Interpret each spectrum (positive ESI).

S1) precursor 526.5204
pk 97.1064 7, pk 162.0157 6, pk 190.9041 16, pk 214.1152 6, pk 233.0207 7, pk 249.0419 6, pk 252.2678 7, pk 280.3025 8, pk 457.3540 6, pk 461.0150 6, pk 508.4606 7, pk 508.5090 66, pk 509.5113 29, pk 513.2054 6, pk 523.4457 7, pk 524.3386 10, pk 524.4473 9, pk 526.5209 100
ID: The ion is C33H68NO3+. tR 588 s.

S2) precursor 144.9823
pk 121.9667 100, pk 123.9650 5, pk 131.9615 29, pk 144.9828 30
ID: Reads as inorganic or metal-containing ion. Confidence 0.80. tR 589 s.

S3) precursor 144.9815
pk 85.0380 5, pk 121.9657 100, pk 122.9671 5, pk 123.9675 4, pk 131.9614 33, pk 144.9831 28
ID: Reads as inorganic or metal-containing ion. Confidence 0.80. tR 590 s.

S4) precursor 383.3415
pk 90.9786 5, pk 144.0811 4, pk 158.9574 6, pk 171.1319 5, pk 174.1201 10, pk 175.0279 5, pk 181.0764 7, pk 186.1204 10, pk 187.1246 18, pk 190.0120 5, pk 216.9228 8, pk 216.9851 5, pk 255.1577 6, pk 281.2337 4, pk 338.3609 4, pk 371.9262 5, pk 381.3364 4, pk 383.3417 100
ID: Best ion formula, uncertain: C26H43N2+. This scan alone may not settle the call. tR 591 s.

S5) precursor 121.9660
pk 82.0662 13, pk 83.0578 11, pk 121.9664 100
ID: Reads as inorganic or metal-containing ion. This scan alone may not settle the call. Confidence 0.69. tR 591 s.

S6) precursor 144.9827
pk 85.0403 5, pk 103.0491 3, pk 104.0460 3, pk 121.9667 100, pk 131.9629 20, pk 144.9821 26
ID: Reads as inorganic or metal-containing ion. Confidence 0.80. tR 592 s.

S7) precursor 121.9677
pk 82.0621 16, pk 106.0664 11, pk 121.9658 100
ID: Reads as inorganic or metal-containing ion. This scan alone may not settle the call. Confidence 0.71. tR 592 s.

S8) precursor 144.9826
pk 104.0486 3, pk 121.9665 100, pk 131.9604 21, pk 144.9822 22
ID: Reads as inorganic or metal-containing ion. Confidence 0.80. tR 593 s.

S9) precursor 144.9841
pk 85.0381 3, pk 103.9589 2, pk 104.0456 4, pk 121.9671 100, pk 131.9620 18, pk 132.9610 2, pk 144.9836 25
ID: Best ion formula, uncertain: C5H2N2NaS+. This scan alone may not settle the call. Much of the strong signal is not assigned to this ion. tR 594 s.

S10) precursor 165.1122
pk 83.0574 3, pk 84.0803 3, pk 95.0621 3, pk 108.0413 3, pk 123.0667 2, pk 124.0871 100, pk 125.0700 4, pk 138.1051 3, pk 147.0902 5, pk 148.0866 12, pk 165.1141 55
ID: Neutral losses: NH3 to 148.0866. By mass alone: 124.0871 C6H10N3+. tR 595 s.

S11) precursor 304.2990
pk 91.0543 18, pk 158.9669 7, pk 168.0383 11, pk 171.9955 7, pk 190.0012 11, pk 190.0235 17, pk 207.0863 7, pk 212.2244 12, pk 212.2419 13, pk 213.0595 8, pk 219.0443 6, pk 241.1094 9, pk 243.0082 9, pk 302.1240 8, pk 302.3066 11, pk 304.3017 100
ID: Best ion formula, uncertain: C21H38N+. This scan alone may not settle the call. tR 596 s.

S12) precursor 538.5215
pk 101.0700 6, pk 212.1936 4, pk 236.2398 5, pk 252.2728 6, pk 264.2709 100 (C18H34N+), pk 265.2715 35, pk 282.2770 19, pk 283.3051 5, pk 336.2292 3, pk 471.0105 4, pk 479.3214 10, pk 490.5085 3, pk 502.5006 14 (C34H64NO+ loss of 2 H2O), pk 503.5086 4, pk 520.5118 92 (C34H66NO2+ loss of H2O), pk 521.5171 31, pk 522.5281 12, pk 538.5284 4
ID: C34H68NO3+; most likely C34H67NO3 as [M+H]+. No structure assigned. This scan alone may not settle the call. Confidence 0.76. tR 596 s.

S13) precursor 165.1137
pk 83.0610 13 (C4H7N2+ loss of C4H6N2), pk 84.0425 6, pk 90.9790 4, pk 95.0509 4, pk 105.0670 4, pk 108.0760 5, pk 120.0803 3, pk 122.0827 2, pk 123.0780 3, pk 123.0968 7, pk 124.0873 100 (C6H10N3+ loss of C2H3N), pk 125.0666 6, pk 125.1605 2, pk 137.0895 4, pk 148.0928 8, pk 149.0866 7, pk 165.1148 44 (precursor)
ID: The ion is C8H13N4+. This scan alone may not settle the call. Confidence 0.98. tR 596 s.

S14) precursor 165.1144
pk 84.0459 4, pk 91.9834 3, pk 96.9719 5, pk 122.0689 4, pk 123.0786 7, pk 124.0871 100 (C6H10N3+ loss of C2H3N), pk 125.0692 10, pk 125.0893 3, pk 147.0906 4, pk 148.0844 14, pk 153.9832 3, pk 165.1129 60 (precursor)
ID: Best ion formula, uncertain: C8H13N4+. This scan alone may not settle the call. Confidence 0.84. tR 599 s.

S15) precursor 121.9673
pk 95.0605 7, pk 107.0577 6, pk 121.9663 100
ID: Reads as inorganic or metal-containing ion. This scan alone may not settle the call. Confidence 0.70. tR 603 s.

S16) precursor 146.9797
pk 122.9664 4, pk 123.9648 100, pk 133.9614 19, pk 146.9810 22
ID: Reads as inorganic or metal-containing ion. Confidence 0.80. tR 606 s.

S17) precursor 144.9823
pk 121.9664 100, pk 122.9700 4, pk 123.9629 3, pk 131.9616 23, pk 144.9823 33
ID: Reads as inorganic or metal-containing ion. Confidence 0.80. tR 614 s.

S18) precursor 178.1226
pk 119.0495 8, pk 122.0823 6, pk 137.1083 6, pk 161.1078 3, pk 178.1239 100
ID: The ion is C11H16NO+. tR 614 s.

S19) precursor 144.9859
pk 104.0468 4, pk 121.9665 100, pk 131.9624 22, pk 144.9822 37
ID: Best ion formula, uncertain: C5H2N2NaS+. Much of the strong signal is not assigned to this ion. tR 620 s.

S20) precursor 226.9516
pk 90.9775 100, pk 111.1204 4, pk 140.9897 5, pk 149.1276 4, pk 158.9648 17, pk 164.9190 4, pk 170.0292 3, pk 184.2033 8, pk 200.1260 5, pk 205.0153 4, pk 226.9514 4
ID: Reads as salt cluster ion (C3H3O6Na4+). Confidence 0.97. tR 620 s.

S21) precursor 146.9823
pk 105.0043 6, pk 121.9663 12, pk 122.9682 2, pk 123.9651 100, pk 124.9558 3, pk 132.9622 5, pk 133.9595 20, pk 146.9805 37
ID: Reads as inorganic or metal-containing ion. Confidence 0.80. tR 622 s.

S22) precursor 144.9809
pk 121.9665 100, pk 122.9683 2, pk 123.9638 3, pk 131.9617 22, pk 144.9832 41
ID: Reads as inorganic or metal-containing ion. Confidence 0.80. tR 623 s.

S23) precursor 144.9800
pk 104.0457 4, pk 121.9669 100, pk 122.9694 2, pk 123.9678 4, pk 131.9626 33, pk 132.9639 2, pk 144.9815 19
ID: Reads as inorganic or metal-containing ion. Confidence 0.80. tR 626 s.

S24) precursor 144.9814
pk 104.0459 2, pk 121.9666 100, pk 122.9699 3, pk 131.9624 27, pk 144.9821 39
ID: Reads as inorganic or metal-containing ion. Confidence 0.80. tR 627 s.

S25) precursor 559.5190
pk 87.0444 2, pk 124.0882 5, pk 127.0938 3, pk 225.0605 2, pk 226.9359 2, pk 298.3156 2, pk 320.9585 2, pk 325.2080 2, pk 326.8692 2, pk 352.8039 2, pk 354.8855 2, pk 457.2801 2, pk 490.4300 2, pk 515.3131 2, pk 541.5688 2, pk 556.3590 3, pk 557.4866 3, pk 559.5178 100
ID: Best ion formula, uncertain: C34H68N2NaO2+. This ion alone may not settle the call. tR 629 s.

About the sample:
Species: Homo sapiens
Mass spectrometer: maXis
Preparation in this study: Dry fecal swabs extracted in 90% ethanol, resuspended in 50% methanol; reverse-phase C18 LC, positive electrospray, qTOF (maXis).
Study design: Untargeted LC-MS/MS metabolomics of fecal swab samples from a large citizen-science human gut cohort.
Material: feces
Extract: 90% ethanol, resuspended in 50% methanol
Clinical group: unhealthy (not otherwise specified)
Study: AmericanGut3K dataset
Keywords: Fecal
Accession: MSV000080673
